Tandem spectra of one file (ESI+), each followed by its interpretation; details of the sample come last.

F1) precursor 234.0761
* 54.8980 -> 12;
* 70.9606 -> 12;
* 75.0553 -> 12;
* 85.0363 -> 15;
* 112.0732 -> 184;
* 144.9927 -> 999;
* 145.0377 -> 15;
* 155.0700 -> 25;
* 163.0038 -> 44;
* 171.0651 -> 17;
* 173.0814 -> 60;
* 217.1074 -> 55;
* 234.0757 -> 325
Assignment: Tentatively C[N+](C)(CCO)CCCS(=O)(=O)[O-] (C7H17NO4S, [M+Na]+). Class: Organic sulfonic acids and derivatives. Estimated probability 0.58. Retention 258 s. Collision energy 35.
Peak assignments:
m/z 112.0732 C4H11NNaO+
m/z 144.9927 C3H6NaO3S+ (loss of C4H11NO)
m/z 163.0038 C3H8NaO4S+ (loss of C4H9N)
m/z 234.0757 C7H17NNaO4S+ (precursor)
Candidates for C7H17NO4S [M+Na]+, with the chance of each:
C[N+](C)(CCO)CCCS(=O)(=O)[O-]: 0.58
other: 0.42

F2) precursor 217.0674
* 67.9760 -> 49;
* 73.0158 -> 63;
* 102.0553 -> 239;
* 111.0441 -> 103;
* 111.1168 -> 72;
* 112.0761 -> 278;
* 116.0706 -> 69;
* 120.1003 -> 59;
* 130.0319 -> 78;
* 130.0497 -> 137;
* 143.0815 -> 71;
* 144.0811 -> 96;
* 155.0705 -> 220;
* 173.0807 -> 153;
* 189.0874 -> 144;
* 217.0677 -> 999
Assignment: Best ion formula, uncertain: C7H14NaO6+. The call may need more than this one scan. Retention 259 s. Collision energy 35.

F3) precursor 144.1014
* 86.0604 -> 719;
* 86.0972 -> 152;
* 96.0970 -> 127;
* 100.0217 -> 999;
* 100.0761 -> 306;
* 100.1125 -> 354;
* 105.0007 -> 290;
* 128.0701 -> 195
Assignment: Composition C7H14NO2+; not identified further. Estimated probability 0.90. Retention 265 s. Collision energy 35.
Peak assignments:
m/z 86.0604 C4H8NO+ (loss of C3H6O)
m/z 86.0972 C5H12N+ (loss of C2H2O2)
m/z 100.0761 C5H10NO+ (loss of C2H4O)
m/z 100.1125 C6H14N+ (loss of CO2)
m/z 128.0701 C6H10NO2+ (loss of CH4)

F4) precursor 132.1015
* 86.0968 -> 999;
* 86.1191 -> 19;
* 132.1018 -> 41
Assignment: Likely formula C6H13NO2 ([M+H]+, ion C6H14NO2+). Class: Carboxylic acids and derivatives. Estimated probability 0.72. Retention 268 s. Collision energy 35.
Peak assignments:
m/z 86.0968 C5H12N+ (loss of CH2O2)
m/z 132.1018 C6H14NO2+ (precursor)
Candidates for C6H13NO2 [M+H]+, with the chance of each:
Isoleucine, CCC(C)C(N)C(=O)O: 0.27
Leucine, CC(C)CC(N)C(=O)O: 0.06
other: 0.67

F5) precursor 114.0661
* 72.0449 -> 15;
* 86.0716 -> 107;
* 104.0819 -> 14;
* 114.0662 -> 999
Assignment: [M+H]+ of C4H7N3O, probably Creatinine, CN1CC(=O)NC1=N. Estimated probability 0.71. Retention 271 s. Collision energy 35.
Peak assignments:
m/z 72.0449 C3H6NO+ (loss of CH2N2)
m/z 86.0716 C3H8N3+ (loss of CO)
m/z 114.0662 C4H8N3O+ (precursor)
Candidates, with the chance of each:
Creatinine, CN1CC(=O)NC1=N as [M+H]+: 0.71
Creatine, CN(CC(=O)O)C(=N)N as [M+H-H2O]+: 0.05
other: 0.24

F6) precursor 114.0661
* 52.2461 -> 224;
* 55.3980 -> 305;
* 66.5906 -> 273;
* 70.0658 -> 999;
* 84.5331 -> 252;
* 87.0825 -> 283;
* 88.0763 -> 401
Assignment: Best ion formula, uncertain: C4H8N3O+. Much of the strong signal is not assigned to this ion. Retention 271 s. Collision energy 35.

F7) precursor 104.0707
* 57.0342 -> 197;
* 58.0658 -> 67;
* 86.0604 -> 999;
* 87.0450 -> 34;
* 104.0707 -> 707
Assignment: [M+H]+ of C4H9NO2; a weak lead is 3-aminoisobutanoic acid, CC(CN)C(=O)O or something close to it. Estimated probability 0.70. Retention 275 s. Collision energy 35.
Peak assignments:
m/z 57.0342 C3H5O+ (loss of CH5NO)
m/z 58.0658 C3H8N+ (loss of CH2O2)
m/z 86.0604 C4H8NO+ (loss of H2O)
m/z 104.0707 C4H10NO2+ (precursor)
Candidates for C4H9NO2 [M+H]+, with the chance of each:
3-aminoisobutanoic acid, CC(CN)C(=O)O: 0.40
other: 0.60

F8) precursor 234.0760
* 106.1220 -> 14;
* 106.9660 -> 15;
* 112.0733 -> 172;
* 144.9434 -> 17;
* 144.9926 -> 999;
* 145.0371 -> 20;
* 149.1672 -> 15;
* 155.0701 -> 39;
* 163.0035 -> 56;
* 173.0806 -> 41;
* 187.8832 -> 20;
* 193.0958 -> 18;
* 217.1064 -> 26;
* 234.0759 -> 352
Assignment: Likely formula C7H17NO4S ([M+Na]+, ion C7H17NNaO4S+). Class: Organic sulfonic acids and derivatives. Estimated probability 0.87. Retention 284 s. Collision energy 35.
Peak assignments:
m/z 112.0733 C4H11NNaO+
m/z 144.9926 C3H6NaO3S+ (loss of C4H11NO)
m/z 163.0035 C3H8NaO4S+ (loss of C4H9N)
m/z 234.0759 C7H17NNaO4S+ (precursor)
Candidates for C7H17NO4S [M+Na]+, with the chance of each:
C[N+](C)(CCO)CCCS(=O)(=O)[O-]: 0.32
other: 0.68

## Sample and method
Source: Mus musculus
Instrument: Thermo Q Exactive Orbitrap
Preparation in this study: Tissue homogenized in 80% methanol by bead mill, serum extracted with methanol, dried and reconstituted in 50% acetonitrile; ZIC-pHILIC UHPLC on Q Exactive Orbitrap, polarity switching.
Health: normal pregnancy (euglycemic)
Genotype: wild type dam
Treatment: 13C-glucose infusion of dam for 3 hours
Time: embryonic day 15
Material: maternal serum
Data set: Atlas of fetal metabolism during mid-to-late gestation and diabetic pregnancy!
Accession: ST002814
